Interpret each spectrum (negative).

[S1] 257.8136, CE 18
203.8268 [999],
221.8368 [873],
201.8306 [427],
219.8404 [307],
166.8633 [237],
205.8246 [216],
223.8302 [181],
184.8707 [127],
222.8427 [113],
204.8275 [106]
Likely inorganic or metal-containing ion. Observed at 5.2 min.

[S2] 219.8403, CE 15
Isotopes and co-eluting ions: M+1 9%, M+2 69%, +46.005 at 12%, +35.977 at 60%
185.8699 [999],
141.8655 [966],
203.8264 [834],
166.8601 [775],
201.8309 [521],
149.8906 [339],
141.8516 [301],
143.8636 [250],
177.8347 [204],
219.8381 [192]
Likely inorganic or metal-containing ion. Observed at 5.2 min.

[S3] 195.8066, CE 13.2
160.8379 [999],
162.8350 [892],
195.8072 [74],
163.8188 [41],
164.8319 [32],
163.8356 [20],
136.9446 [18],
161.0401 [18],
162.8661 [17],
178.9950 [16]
Likely inorganic or metal-containing ion. Observed at 5.4 min.

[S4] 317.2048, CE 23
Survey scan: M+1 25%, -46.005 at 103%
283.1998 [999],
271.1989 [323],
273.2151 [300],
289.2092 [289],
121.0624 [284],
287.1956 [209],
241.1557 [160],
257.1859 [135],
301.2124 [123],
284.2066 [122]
Precursor loses CO to 289.2092, CO2 to 273.2151, CH2O2 to 271.1989. Tentative formulas, best first: C15H29N2O5-, score 0.63. Under C15H29N2O5-: peaks explained: 289.2092 C14H29N2O4-, 287.1956 C14H27N2O4-, 273.2151 C14H29N2O3-, 271.1989 C14H27N2O3-, 257.1859 C13H25N2O3-. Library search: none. Observed at 5.5 min.

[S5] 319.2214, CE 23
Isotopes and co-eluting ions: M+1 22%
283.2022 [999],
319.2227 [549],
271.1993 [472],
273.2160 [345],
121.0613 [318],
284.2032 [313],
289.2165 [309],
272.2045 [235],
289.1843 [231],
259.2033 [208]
Precursor loses CH2O2 to 273.2160. Formula: undetermined. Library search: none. Observed at 5.6 min.

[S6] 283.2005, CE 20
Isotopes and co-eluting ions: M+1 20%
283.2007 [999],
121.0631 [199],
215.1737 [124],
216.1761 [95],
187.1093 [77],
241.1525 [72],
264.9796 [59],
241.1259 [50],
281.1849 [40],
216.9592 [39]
Precursor loses C3H6 to 241.1525. Formula: undetermined. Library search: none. Observed at 5.6 min.

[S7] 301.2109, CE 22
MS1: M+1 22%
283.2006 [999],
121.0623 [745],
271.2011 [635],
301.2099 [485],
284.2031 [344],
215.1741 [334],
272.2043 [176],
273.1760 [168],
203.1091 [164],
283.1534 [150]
Precursor loses H2O to 283.2006, CH2O to 271.2011. Formula: undetermined. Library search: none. Observed at 5.6 min.

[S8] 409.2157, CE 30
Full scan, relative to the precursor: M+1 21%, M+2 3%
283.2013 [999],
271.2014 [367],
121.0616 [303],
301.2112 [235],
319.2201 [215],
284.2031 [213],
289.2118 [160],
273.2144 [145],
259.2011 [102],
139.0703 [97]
Tentative formulas, best first: C17H33N2O9-, score 0.35. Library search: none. Observed at 5.6 min.

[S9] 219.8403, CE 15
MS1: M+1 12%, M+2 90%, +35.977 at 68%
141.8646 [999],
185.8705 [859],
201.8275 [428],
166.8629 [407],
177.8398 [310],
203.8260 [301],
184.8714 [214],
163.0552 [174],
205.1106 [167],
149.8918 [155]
Likely inorganic or metal-containing ion. Observed at 5.8 min.

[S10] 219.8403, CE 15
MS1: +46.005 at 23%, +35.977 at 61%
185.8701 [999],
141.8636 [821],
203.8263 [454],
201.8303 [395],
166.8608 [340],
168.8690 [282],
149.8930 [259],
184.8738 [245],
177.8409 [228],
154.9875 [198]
Likely inorganic or metal-containing ion. Observed at 6.1 min.

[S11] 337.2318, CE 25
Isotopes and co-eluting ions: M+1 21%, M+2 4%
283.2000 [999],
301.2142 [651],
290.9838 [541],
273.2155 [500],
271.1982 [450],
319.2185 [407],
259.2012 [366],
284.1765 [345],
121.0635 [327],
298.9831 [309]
Precursor loses 3 H2O to 283.2000, CH2O2 + H2O to 273.2155. Formula: undetermined. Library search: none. Observed at 6.1 min.

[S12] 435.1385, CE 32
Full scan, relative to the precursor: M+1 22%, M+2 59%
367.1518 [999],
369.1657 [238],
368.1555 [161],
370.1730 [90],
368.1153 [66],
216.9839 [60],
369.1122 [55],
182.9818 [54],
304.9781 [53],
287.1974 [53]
Tentative composition C23H24NaO7-. Another ion of the same compound would help confirm this. Observed at 6.2 min.

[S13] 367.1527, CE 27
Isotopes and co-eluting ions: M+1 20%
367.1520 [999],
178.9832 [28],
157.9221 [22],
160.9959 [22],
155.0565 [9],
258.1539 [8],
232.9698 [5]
Tentative composition C22H23O5-. This scan alone may not settle the call. Observed at 6.3 min.

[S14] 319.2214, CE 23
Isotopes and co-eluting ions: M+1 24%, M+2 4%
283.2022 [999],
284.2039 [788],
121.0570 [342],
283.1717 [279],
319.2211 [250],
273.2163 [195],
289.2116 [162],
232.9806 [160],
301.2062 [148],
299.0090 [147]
Precursor loses CH2O to 289.2116, CH2O2 to 273.2163. Formula: undetermined. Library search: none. Observed at 6.4 min.

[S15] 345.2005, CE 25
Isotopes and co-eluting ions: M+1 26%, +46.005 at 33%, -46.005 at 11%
345.2000 [999] "precursor",
299.1960 [802] "C15H27N2O4- loss of CH2O2",
283.1657 [332] "C14H23N2O4- loss of C2H6O2",
300.1990 [211],
242.9849 [131],
328.9788 [130],
252.9774 [103],
264.9799 [98],
278.9795 [93],
178.9905 [90]
Tentative composition C16H29N2O6-. This scan alone may not settle the call. Observed at 6.4 min.

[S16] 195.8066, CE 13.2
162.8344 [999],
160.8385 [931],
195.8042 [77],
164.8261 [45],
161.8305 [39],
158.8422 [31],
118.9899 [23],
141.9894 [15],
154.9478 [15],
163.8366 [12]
Likely inorganic or metal-containing ion. Observed at 6.5 min.

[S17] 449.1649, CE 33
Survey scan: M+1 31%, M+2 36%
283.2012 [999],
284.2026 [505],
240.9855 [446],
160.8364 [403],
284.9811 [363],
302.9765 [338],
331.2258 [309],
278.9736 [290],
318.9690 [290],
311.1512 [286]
Formula: undetermined. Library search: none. Observed at 6.6 min.

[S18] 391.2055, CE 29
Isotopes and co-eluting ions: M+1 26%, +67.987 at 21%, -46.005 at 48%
283.2000 [999] "C15H27N2O3- loss of C2H4O5",
284.2031 [325],
121.0617 [231] "C3H9N2O3-",
215.1737 [205] "C11H23N2O2- loss of C6H8O6",
271.1985 [169],
301.2150 [163],
297.1313 [127] "C15H21O6- loss of C2H10N2O2",
241.1532 [122] "C12H21N2O3- loss of C5H10O5",
319.2182 [106],
306.9777 [95]
Tentative composition C17H31N2O8-. Another ion of the same compound would help confirm this. Observed at 6.7 min.

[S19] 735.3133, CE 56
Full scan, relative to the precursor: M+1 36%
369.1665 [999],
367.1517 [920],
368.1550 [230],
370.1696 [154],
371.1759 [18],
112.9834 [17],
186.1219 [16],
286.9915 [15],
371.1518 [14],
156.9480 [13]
The ion at 367.1517 would be the monomer if this is a proton-bound dimer. Tentative formulas, best first: C32H51N2O17-, score 0.27. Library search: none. Observed at 6.7 min.

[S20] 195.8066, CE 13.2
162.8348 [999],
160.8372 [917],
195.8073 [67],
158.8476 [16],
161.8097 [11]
Likely inorganic or metal-containing ion. Observed at 7.1 min.

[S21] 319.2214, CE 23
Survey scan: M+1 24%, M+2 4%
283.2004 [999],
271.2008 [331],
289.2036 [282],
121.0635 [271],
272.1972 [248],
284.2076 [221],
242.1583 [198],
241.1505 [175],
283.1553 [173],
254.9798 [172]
Precursor loses 2 H2O to 283.2004. Tentative formulas, best first: C15H31N2O5-, score 0.14. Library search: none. Observed at 7.1 min.

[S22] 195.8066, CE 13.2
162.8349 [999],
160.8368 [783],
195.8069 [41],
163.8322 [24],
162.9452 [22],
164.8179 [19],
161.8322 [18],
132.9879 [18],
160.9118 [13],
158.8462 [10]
Likely inorganic or metal-containing ion. Observed at 7.8 min.

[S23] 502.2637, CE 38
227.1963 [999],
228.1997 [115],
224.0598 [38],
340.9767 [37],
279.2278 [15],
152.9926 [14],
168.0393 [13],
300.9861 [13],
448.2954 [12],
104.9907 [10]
Tentative composition C22H46ClNO7P-. This scan alone may not settle the call. Much of the strong signal is not assigned to this ion. Observed at 7.8 min.

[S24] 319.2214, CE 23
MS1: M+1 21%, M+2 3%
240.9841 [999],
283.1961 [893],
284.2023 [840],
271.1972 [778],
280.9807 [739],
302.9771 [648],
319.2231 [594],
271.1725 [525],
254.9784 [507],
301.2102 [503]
Precursor loses H2O to 301.2102. Formula: undetermined. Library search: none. Observed at 7.9 min.

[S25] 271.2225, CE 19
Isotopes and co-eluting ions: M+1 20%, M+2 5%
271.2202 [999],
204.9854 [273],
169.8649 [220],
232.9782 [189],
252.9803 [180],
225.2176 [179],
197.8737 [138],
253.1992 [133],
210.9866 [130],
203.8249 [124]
Precursor loses CH2O2 to 225.2176. Formula: undetermined. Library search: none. Observed at 7.9 min.

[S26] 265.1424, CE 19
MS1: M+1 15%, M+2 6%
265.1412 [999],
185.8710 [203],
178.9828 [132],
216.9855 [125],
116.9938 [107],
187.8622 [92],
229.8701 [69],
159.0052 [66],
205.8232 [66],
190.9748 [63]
Tentative composition C15H21O4-. Observed at 8.0 min.

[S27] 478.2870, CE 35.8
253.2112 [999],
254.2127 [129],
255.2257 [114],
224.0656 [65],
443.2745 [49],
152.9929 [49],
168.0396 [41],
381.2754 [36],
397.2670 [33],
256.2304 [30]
Likely formula C23H46NO7P ([M-H]-, ion C23H45NO7P-). Observed at 8.1 min.

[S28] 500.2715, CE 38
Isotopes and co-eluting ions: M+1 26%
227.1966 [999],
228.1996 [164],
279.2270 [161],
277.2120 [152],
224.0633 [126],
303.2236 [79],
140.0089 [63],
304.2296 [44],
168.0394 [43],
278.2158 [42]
Tentative composition C23H44NNaO7P-. Another ion of the same compound would help confirm this. Much of the strong signal is not assigned to this ion. Observed at 8.3 min.

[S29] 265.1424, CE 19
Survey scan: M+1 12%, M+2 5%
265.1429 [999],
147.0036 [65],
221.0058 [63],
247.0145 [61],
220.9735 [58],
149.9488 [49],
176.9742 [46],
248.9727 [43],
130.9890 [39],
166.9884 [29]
Tentative composition C15H21O4-. Observed at 8.4 min.

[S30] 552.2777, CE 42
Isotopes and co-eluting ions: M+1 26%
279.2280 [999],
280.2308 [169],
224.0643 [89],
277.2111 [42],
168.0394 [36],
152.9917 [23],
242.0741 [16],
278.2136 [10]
Formula: undetermined. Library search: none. Observed at 8.4 min.

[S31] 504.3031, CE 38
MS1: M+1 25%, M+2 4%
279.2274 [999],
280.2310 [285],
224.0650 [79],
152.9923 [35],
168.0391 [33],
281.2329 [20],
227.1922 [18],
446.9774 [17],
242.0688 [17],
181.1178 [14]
The ion is C25H47NO7P-. This scan alone may not settle the call. Observed at 8.5 min.

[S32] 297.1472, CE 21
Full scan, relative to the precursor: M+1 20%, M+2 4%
297.1478 [999] "precursor",
183.0077 [661],
184.0123 [60],
185.0132 [50],
119.0486 [45] "C8H7O- loss of C11H14O2",
198.0224 [40],
212.0440 [30],
269.1257 [24],
278.9806 [22],
240.9668 [20]
Tentative composition C19H21O3-. This scan alone may not settle the call. Observed at 8.5 min.

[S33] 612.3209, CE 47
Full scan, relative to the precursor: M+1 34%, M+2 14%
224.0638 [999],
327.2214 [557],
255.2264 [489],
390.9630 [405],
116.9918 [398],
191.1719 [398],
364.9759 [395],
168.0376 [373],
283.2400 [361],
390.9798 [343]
Formula: undetermined. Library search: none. Observed at 8.5 min.

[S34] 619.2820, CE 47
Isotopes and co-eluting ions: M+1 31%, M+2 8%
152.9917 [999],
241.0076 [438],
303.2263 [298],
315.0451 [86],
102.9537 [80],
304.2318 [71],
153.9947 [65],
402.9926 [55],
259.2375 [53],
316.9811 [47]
Tentative composition C29H48O12P-. Much of the strong signal is not assigned to this ion. Observed at 8.7 min.

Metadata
Organism or sample type: Homo sapiens
Instrument: Agilent 6550 QTOF
Preparation in this study: Chloroform-methanol (2:1) extraction split into aqueous and organic fractions, reconstituted in methanol-water with reserpine internal standard; HILIC and RPLC on Agilent 6550 Q-TOF, positive and negative ionization.
This injection: material: follicular fluid; method: RPLC negative mode; clinical group: unexplained infertility; fertility status: UI; sample source: Follicular fluid
Title: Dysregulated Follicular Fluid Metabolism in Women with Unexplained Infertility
